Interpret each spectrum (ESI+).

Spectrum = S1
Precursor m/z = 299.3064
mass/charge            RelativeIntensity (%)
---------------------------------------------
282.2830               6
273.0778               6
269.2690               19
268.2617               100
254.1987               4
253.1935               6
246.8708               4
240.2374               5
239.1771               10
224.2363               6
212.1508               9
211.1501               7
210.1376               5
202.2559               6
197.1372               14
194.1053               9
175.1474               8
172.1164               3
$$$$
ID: Composition C18H39N2O+; not identified further. This scan alone may not settle the call. RT 5.9 min.

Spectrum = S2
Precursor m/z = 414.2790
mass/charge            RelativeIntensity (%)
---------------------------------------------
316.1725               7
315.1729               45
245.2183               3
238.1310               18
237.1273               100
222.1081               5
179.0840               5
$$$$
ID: Tentative formulas, best first: C29H36NO+ 0.17. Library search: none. RT 6.0 min.

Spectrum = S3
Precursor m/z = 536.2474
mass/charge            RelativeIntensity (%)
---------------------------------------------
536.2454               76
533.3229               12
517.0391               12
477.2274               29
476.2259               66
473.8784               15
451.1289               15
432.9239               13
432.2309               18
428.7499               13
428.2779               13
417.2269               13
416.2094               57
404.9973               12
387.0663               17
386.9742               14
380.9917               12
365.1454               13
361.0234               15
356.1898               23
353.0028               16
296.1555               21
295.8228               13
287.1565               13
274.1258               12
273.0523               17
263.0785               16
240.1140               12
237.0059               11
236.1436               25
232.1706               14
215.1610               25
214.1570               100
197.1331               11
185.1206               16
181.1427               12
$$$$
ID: Ion formula probably C25H39NNaO10+. This scan alone may not settle the call. RT 5.7 min.

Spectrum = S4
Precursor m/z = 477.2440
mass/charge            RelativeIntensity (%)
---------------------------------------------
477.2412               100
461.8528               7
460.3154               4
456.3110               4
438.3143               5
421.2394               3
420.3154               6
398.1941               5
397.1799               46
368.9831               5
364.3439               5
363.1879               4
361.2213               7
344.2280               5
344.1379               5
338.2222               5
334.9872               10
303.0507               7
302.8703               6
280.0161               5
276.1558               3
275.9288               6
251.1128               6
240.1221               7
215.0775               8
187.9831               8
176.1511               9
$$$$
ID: Tentative formulas, best first: C21H37N2O10+ 0.12. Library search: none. RT 6.5 min.

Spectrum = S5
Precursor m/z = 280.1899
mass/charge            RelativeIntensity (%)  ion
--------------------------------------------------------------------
280.1906               51                     C16H26NO3+ precursor
250.1458               4
225.1329               12
224.1276               100                    C12H18NO3+ (loss of C4H8)
220.8587               4
195.0887               5
194.0840               3
178.1285               3
$$$$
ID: Likely formula C16H25NO3 ([M+H]+, ion C16H26NO3+). This scan alone may not settle the call. RT 6.4 min.

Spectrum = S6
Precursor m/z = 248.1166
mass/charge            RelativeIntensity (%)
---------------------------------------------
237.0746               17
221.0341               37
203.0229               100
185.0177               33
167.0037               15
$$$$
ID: Ion formula probably C10H19ClN3O2+. This scan alone may not settle the call. Some main peaks are unassigned, so the spectrum may be mixed. RT 6.8 min.

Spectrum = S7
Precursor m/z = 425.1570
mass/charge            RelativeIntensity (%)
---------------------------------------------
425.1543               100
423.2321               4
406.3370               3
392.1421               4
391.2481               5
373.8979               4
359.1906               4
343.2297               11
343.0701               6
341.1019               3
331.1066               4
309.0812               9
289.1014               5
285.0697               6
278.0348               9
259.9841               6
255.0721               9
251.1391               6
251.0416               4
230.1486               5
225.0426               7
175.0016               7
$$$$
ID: Ion formula probably C22H26NaO7+. This scan alone may not settle the call. RT 5.1 min.

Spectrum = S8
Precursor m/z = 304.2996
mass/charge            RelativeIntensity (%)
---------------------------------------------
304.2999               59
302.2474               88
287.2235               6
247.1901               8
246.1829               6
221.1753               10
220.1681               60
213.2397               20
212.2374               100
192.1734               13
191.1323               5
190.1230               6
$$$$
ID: Likely Benzododecinium, CCCCCCCCCCCC[N+](C)(C)Cc1ccccc1 or a close isomer (C21H38N, [M]+). RT 6.4 min.

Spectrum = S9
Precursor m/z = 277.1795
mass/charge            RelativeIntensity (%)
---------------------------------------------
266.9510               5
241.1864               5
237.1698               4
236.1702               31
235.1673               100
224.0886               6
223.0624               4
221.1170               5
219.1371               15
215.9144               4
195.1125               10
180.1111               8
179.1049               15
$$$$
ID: Composition C17H25O3+; not identified further. This scan alone may not settle the call. RT 6.8 min.

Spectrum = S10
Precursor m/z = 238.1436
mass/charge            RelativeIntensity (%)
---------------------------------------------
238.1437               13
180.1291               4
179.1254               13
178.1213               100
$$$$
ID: Composition C13H20NO3+; not identified further. This scan alone may not settle the call. RT 4.9 min.

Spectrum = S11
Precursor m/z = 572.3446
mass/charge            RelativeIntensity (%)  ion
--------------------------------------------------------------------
512.2362               5
504.1546               6
487.2258               9
484.9959               7
474.2742               44                     C29H36N3O3+ (loss of CH10N2O3)
473.5407               5
473.4234               5
473.2740               100                    C25H37N4O5+ (loss of C5H9NO)
421.1855               7
415.0224               6
409.3265               8
394.9990               5
389.2426               8                      C22H33N2O4+
388.9009               8
385.0902               6
377.2322               12
376.2231               45                     C20H30N3O4+
361.1953               5
360.1921               12                     C19H26N3O4+
354.1267               7
353.0677               7
344.9842               6
342.1810               6                      C19H24N3O3+
340.9913               7
325.9702               10
294.8685               6
280.1750               11                     C12H26NO6+
279.1685               31
262.1197               7
246.1339               19
245.1248               17                     C9H17N4O4+
226.1574               7
217.1324               15                     C13H17N2O+
198.9703               8
197.1317               6                      C15H17+
185.0465               6                      C9H5N4O+
$$$$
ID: Ion formula probably C30H46N5O6+. RT 3.8 min.
Possible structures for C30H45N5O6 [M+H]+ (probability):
CC(C)CC(NC(=O)C(Cc1ccccc1)NC(=O)C1CCCN1C(=O)C1CCCN1C(=O)C(N)C(C)C)C(=O)O 15%
CCOCc1nc2c[n+]([O-])c3cc(OCCCCCCOC(=O)NC(C)(C)C)ccc3c2n1CC(C)(C)NC(C)=O 6%
none of these 79%

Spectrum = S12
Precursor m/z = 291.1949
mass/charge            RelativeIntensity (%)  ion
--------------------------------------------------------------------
271.0859               4
251.1937               5
250.1869               15
249.1854               100                    C16H25O2+ (loss of C2H2O)
233.1523               16                     C15H21O2+ (loss of C3H6O)
232.1848               4
217.1558               4
203.1119               3
198.2192               9
$$$$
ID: Composition C18H27O3+; not identified further. This scan alone may not settle the call. RT 6.3 min.
Possible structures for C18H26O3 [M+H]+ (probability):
Inocoterone acetate, CCC1=C2CCC3(C)C(OC(C)=O)CCC3C2CCC1=O 11%
none of these 89%

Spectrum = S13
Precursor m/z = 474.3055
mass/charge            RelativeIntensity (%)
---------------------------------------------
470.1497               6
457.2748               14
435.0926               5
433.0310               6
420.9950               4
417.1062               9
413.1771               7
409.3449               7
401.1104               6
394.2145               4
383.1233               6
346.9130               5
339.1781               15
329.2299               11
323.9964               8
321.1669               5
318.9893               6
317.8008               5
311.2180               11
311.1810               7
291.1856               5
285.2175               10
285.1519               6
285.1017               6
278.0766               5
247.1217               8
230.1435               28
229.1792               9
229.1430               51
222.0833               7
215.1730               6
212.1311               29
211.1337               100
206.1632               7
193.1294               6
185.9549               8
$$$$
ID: Composition C24H44NO8+; not identified further. This scan alone may not settle the call. RT 6.8 min.

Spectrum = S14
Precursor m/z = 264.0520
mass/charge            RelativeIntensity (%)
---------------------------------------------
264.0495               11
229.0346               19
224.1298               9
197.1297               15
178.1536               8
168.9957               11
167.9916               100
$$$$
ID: Ion formula probably C13H14NOS2+. This scan alone may not settle the call. RT 6.0 min.

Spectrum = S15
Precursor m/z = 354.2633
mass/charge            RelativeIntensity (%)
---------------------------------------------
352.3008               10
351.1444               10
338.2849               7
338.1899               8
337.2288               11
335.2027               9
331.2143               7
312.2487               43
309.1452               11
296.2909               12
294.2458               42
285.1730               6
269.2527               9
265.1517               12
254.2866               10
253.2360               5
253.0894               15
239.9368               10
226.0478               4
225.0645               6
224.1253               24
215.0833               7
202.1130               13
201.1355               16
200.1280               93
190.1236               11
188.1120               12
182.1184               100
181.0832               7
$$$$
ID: Ion formula probably C20H36NO4+. This scan alone may not settle the call. RT 6.6 min.

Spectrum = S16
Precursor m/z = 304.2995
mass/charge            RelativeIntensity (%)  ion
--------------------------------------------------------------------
304.3000               61                     C21H38N+ precursor
302.2467               20
220.1683               11
213.2400               17
212.2368               100                    C14H30N+ (loss of C7H8)
$$$$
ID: Composition C21H38N+; not identified further. Class: Benzene and substituted derivatives. This scan alone may not settle the call. RT 6.5 min.

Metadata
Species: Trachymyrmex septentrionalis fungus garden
Acquired on: maXis
Study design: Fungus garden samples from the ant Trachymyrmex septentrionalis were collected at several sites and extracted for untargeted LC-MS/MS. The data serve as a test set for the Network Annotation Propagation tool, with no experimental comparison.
Material: fungus garden
Extract: dichloromethane/methanol
Method: C18 reversed phase, ESI, maXis Q-TOF
Study: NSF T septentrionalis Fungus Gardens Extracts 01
